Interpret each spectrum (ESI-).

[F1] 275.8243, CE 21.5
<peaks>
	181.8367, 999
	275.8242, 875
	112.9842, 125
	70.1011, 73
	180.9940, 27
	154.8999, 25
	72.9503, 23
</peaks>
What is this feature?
Likely inorganic or metal-containing ion. (p = 0.65). It comes off at 33.6 min.

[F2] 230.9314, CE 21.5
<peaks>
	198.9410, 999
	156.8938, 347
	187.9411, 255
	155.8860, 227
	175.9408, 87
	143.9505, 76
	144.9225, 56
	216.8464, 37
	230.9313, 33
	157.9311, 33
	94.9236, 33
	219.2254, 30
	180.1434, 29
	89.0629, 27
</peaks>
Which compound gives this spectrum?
Likely inorganic or metal-containing ion. (p = 0.80). It comes off at 33.6 min.

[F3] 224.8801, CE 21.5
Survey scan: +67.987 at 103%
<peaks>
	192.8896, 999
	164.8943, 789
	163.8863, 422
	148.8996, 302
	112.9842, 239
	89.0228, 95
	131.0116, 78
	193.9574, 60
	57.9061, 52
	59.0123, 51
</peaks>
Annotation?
Likely inorganic or metal-containing ion. (p = 0.80). It comes off at 33.6 min.

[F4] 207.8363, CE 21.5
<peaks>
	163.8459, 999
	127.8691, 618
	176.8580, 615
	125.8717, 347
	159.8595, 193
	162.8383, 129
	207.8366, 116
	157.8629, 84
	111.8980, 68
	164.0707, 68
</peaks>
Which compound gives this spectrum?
Likely inorganic or metal-containing ion. (p = 0.80) The spectrum may be mixed. It comes off at 33.6 min.

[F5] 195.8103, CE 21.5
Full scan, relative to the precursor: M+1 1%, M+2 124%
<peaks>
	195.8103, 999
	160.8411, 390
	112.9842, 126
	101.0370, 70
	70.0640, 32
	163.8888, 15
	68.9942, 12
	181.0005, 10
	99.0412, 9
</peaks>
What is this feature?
Likely inorganic or metal-containing ion. (p = 0.80). It comes off at 33.6 min.

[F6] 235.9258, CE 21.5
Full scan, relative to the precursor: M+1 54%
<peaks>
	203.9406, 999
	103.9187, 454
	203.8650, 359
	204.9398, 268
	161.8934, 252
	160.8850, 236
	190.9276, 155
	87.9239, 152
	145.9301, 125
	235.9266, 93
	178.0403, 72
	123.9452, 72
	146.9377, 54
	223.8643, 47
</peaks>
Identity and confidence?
Likely inorganic or metal-containing ion. (p = 0.80). It comes off at 33.6 min.

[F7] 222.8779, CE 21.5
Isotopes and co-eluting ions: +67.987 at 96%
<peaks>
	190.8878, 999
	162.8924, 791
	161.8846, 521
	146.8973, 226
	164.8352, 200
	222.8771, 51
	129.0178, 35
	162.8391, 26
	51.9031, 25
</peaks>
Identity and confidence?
Likely inorganic or metal-containing ion. (p = 0.80). It comes off at 33.6 min.

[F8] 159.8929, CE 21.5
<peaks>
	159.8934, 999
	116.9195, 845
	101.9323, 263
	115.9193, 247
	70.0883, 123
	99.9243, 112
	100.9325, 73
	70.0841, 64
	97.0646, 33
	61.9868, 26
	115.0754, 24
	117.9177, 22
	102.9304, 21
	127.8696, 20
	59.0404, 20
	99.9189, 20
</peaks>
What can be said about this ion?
Likely inorganic or metal-containing ion. (p = 0.80) The spectrum may be mixed. It comes off at 33.6 min.

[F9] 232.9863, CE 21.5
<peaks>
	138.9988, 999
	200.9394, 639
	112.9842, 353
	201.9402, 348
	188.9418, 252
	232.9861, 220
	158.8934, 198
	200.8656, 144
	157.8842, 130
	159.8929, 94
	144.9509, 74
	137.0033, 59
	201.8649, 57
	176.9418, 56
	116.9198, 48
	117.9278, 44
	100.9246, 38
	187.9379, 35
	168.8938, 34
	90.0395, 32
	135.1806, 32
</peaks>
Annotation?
Likely inorganic or metal-containing ion. (p = 0.80) The spectrum may be mixed. It comes off at 33.6 min.

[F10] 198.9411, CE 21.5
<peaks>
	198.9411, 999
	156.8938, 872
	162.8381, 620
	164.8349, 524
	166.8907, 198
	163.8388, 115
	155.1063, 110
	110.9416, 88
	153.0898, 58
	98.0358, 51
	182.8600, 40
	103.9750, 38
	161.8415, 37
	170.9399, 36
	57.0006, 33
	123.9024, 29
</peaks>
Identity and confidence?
Likely inorganic or metal-containing ion. (p = 0.80) The spectrum may be mixed. It comes off at 33.6 min.

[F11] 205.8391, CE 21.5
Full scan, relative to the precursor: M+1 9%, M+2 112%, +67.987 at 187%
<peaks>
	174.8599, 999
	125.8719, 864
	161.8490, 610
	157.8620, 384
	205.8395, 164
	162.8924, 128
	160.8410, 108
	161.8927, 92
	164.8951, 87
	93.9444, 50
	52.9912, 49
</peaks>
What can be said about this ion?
Likely inorganic or metal-containing ion. (p = 0.80). It comes off at 33.6 min.

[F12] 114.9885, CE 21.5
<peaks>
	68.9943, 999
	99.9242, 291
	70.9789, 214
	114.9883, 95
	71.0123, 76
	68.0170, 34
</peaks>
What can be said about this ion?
Likely inorganic or metal-containing ion. This scan alone may not settle the call. (p = 0.78) The spectrum may be mixed. It comes off at 33.6 min.

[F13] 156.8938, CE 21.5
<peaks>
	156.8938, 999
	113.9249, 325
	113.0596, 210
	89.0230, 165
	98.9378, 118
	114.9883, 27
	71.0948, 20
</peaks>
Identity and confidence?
Likely inorganic or metal-containing ion. (p = 0.80) The spectrum may be mixed. It comes off at 33.6 min.

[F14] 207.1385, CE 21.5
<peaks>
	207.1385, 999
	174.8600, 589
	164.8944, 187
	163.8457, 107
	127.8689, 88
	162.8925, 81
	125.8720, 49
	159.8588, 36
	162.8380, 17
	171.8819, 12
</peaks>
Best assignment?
Likely inorganic or metal-containing ion. (p = 0.80) The spectrum may be mixed. It comes off at 33.6 min.

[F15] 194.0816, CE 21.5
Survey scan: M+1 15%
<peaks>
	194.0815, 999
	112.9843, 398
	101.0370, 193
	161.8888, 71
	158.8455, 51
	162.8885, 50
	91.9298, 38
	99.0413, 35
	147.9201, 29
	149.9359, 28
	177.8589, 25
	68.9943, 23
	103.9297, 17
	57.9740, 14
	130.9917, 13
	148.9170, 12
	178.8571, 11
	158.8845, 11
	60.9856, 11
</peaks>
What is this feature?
Likely inorganic or metal-containing ion. This scan alone may not settle the call. (p = 0.78). It comes off at 33.6 min.

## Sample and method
Source: Solanum lycopersicum
Acquired on: Thermo Q Exactive Plus Orbitrap
Study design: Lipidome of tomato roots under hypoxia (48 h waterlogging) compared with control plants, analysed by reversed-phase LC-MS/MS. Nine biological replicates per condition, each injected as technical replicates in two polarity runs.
Material: roots
Treatment: hypoxia (48 h waterlogging)
Method: C30 reversed phase, negative mode
Strain: Moneymaker
Extract: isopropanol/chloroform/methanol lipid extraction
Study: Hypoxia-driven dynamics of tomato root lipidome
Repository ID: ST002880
